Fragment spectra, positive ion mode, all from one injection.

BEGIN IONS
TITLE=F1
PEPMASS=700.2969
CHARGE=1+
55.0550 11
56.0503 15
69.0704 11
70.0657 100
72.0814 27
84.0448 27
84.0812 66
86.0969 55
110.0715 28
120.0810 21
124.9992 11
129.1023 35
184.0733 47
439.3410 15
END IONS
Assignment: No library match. Ranked ion formulas (unconfirmed): C24H50N3O20+ (score 0.55, explains 100%). Under C24H50N3O20+: assigned ions: 129.1023 C6H13N2O+, 124.9992 C4HN2O3+, 120.0810 C8H10N+, 110.0715 C5H8N3+, 86.0969 C5H12N+, 84.0812 C5H10N+, 84.0448 C4H6NO+, 72.0814 C4H10N+, 70.0657 C4H8N+, 69.0704 C5H9+, 56.0503 C3H6N+, 55.0550 C4H7+. Retention time: 5.9 min.

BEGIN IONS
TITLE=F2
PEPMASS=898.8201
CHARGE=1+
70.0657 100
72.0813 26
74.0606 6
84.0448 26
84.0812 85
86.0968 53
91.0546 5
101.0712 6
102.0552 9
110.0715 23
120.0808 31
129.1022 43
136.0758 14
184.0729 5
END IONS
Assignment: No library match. Formula: undetermined. Fragments with one fitting formula: 120.0808 C8H10N+, 110.0715 C5H8N3+, 102.0552 C4H8NO2+, 101.0712 C4H9N2O+, 91.0546 C7H7+, 86.0968 C5H12N+, 84.0812 C5H10N+, 84.0448 C4H6NO+, 74.0606 C3H8NO+, 72.0813 C4H10N+, 70.0657 C4H8N+. Retention time: 6.0 min.

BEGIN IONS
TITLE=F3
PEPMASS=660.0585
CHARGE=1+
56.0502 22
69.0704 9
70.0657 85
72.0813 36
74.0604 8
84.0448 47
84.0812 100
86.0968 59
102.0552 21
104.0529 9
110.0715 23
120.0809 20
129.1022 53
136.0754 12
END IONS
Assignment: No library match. Formula: undetermined. Fragments with one fitting formula: 120.0809 C8H10N+, 110.0715 C5H8N3+, 102.0552 C4H8NO2+, 86.0968 C5H12N+, 84.0812 C5H10N+, 84.0448 C4H6NO+, 74.0604 C3H8NO+, 72.0813 C4H10N+, 70.0657 C4H8N+, 69.0704 C5H9+, 56.0502 C3H6N+. Retention time: 6.0 min.

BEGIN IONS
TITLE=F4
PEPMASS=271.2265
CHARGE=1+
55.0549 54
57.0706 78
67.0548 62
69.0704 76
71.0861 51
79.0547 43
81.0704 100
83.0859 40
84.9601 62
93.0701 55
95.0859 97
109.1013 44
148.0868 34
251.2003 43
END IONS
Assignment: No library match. Formula: undetermined. Fragments with one fitting formula: 109.1013 C8H13+, 95.0859 C7H11+, 83.0859 C6H11+, 81.0704 C6H9+, 71.0861 C5H11+, 69.0704 C5H9+, 67.0548 C5H7+, 57.0706 C4H9+, 55.0549 C4H7+. Retention time: 5.9 min.

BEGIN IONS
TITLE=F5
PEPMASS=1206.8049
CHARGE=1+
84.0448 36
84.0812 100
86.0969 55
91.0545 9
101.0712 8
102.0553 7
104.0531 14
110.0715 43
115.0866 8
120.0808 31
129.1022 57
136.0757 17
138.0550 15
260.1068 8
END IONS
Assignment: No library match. Formula: undetermined. Fragments with one fitting formula: 120.0808 C8H10N+, 115.0866 C5H11N2O+, 110.0715 C5H8N3+, 102.0553 C4H8NO2+, 101.0712 C4H9N2O+, 91.0545 C7H7+, 86.0969 C5H12N+, 84.0812 C5H10N+, 84.0448 C4H6NO+. Retention time: 6.0 min.

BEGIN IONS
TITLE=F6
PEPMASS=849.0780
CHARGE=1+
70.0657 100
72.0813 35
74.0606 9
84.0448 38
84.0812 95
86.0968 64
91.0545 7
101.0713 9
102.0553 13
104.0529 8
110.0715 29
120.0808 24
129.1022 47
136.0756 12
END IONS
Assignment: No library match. Formula: undetermined. Fragments with one fitting formula: 120.0808 C8H10N+, 110.0715 C5H8N3+, 102.0553 C4H8NO2+, 101.0713 C4H9N2O+, 91.0545 C7H7+, 86.0968 C5H12N+, 84.0812 C5H10N+, 84.0448 C4H6NO+, 74.0606 C3H8NO+, 72.0813 C4H10N+, 70.0657 C4H8N+. Retention time: 6.0 min.

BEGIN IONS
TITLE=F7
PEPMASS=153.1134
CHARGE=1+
70.0657 31 C4H8N+ (C3H5N3 lost)
88.0046 100
89.0024 45
95.0608 41 C5H7N2+ (C2H6N2 lost)
110.0715 85 C5H8N3+ (C2H5N lost)
111.0204 91
111.0797 57
111.0917 35 C6H11N2+ (CH2N2 lost)
112.0181 38
112.0873 89 C5H10N3+ (C2H3N lost)
115.9642 31
136.0869 34 C7H10N3+ (NH3 lost)
151.0976 43
153.1132 65 C7H13N4+ (precursor)
END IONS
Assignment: Best ion formula, uncertain: C7H13N4+. Retention time: 5.6 min.

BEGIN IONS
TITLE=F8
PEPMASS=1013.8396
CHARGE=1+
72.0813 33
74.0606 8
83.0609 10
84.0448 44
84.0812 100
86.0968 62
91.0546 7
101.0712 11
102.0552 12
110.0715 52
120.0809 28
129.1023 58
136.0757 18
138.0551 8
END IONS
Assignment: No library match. Formula: undetermined. Fragments with one fitting formula: 120.0809 C8H10N+, 110.0715 C5H8N3+, 102.0552 C4H8NO2+, 101.0712 C4H9N2O+, 91.0546 C7H7+, 86.0968 C5H12N+, 84.0812 C5H10N+, 84.0448 C4H6NO+, 83.0609 C4H7N2+, 74.0606 C3H8NO+, 72.0813 C4H10N+. Retention time: 6.0 min.

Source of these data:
Species: Mus musculus
Instrument: Q Exactive
Study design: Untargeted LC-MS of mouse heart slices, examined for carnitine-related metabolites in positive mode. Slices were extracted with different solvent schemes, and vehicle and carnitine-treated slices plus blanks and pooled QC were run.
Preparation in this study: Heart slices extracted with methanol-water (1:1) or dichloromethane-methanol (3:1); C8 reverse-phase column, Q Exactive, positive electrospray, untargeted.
Sample metadata: treatment: carnitine; material: heart slices; extract: methanol-water (1:1); latitude and longitude as deposited: 35.19 N, 97.44 W; method: C8 column, positive mode, Q Exactive
Title: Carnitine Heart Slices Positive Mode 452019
